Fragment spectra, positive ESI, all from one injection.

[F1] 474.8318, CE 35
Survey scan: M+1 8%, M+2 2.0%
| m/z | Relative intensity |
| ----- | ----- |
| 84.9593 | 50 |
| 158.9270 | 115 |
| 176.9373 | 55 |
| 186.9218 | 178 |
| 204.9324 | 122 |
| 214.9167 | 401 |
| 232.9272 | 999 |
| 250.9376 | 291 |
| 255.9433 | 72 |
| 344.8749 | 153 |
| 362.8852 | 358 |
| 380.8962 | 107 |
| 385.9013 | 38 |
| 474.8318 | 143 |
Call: Reads as inorganic or metal-containing ion. Estimated probability 0.80. It comes off at 13.6 min.

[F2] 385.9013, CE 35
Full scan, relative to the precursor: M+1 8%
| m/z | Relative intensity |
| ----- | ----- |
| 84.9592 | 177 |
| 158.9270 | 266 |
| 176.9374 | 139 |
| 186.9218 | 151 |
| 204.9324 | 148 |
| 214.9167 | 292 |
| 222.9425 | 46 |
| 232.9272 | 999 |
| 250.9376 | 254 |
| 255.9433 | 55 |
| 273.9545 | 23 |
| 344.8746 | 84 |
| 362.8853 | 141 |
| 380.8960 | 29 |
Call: Reads as inorganic or metal-containing ion. Estimated probability 0.80. It comes off at 13.6 min.

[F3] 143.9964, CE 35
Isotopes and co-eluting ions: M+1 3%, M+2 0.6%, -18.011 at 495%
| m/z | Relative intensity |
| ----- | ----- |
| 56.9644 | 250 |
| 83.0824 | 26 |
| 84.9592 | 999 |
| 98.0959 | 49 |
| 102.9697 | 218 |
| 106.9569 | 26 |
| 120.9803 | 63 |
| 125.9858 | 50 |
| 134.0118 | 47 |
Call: Reads as inorganic or metal-containing ion. Estimated probability 0.80. It comes off at 13.6 min.

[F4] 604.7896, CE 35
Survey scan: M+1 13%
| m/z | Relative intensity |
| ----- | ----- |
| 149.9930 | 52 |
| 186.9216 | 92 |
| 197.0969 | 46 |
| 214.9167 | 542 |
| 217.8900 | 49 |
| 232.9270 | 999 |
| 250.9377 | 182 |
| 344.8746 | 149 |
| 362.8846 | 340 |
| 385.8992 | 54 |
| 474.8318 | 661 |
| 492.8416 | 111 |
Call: Reads as inorganic or metal-containing ion. Estimated probability 0.80. It comes off at 13.6 min.

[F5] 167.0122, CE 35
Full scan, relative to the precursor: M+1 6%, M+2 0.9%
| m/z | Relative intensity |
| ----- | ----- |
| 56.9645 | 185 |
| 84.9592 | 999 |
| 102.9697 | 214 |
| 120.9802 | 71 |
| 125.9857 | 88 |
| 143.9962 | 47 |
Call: Reads as inorganic or metal-containing ion. Estimated probability 0.80. It comes off at 13.6 min.

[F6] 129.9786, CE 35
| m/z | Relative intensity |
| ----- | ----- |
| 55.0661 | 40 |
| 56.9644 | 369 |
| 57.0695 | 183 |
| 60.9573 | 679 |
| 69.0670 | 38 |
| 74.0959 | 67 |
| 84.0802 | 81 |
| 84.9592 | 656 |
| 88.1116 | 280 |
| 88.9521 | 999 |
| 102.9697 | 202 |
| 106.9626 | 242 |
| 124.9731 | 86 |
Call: Reads as inorganic or metal-containing ion. Estimated probability 0.80. The spectrum may be mixed. It comes off at 13.6 min.

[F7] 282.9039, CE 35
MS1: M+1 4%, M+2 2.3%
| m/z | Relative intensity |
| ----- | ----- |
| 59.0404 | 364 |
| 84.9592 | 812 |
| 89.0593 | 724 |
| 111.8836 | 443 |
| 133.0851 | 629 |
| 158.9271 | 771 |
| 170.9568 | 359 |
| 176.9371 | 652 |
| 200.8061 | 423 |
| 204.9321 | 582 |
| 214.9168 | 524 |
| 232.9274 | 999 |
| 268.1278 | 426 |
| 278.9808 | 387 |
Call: Reads as inorganic or metal-containing ion. Estimated probability 0.80. It comes off at 13.6 min.

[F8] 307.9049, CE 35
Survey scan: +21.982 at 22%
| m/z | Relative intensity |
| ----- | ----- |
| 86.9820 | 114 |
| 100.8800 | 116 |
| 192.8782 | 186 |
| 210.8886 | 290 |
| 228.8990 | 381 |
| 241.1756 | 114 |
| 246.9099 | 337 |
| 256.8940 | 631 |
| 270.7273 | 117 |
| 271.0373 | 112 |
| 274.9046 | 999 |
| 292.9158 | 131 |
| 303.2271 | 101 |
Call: Reads as inorganic or metal-containing ion. Estimated probability 0.80. It comes off at 13.7 min.

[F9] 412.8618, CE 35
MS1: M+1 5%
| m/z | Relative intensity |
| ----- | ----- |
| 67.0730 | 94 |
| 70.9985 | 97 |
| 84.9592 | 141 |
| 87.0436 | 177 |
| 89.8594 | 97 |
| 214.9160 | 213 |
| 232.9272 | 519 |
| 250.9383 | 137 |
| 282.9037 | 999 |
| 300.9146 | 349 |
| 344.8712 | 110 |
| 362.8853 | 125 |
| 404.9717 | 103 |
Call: Reads as inorganic or metal-containing ion. Estimated probability 0.80. It comes off at 13.7 min.

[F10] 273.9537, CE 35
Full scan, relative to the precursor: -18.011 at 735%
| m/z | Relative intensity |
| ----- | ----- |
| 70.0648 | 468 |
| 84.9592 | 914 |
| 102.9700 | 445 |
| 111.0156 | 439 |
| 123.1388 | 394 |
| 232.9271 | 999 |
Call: Reads as inorganic or metal-containing ion. Estimated probability 0.80. It comes off at 13.7 min.

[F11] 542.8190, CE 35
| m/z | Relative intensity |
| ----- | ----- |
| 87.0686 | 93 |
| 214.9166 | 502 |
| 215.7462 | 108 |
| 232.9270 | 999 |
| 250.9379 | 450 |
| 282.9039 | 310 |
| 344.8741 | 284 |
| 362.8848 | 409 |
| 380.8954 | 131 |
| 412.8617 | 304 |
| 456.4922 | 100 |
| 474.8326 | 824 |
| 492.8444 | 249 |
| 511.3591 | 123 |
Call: Reads as inorganic or metal-containing ion. Estimated probability 0.80. It comes off at 13.7 min.

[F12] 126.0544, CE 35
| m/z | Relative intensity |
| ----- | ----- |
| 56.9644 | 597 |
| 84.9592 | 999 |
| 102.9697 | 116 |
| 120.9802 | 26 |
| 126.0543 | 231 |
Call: Composition C6H8NO2+; not identified further. Much of the strong signal is not assigned to this ion. The spectrum may be mixed. It comes off at 13.7 min.

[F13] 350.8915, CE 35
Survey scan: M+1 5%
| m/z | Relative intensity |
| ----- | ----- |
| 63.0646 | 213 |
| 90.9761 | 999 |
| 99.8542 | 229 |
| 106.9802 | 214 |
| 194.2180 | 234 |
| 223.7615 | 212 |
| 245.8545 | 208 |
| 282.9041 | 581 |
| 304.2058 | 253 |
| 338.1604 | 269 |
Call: Reads as inorganic or metal-containing ion. Estimated probability 0.65. It comes off at 13.7 min.

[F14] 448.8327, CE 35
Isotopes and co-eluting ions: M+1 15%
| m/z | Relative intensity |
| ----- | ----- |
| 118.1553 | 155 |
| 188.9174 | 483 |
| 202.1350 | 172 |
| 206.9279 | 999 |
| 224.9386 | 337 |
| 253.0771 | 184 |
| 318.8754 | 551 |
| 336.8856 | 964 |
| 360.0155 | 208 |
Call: Reads as inorganic or metal-containing ion. Estimated probability 0.80. It comes off at 13.7 min.

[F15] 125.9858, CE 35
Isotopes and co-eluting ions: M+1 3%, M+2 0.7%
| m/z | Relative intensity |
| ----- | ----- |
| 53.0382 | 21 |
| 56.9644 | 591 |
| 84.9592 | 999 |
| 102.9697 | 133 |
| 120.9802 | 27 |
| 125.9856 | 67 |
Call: Probably not a sample metabolite as such: calcium adduct ion, CaC3H4NO2+. Estimated probability 0.65. It comes off at 13.7 min.

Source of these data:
Source: Homo sapiens
Mass spectrometer: Obitrap ID-X Tribrid
Sample metadata: material: tibial bone; clinical group: deceased body donor; decomposition stage: Skeletonised; method: HILIC, positive ESI, metabolomics; time: 219 days post-mortem
Dataset: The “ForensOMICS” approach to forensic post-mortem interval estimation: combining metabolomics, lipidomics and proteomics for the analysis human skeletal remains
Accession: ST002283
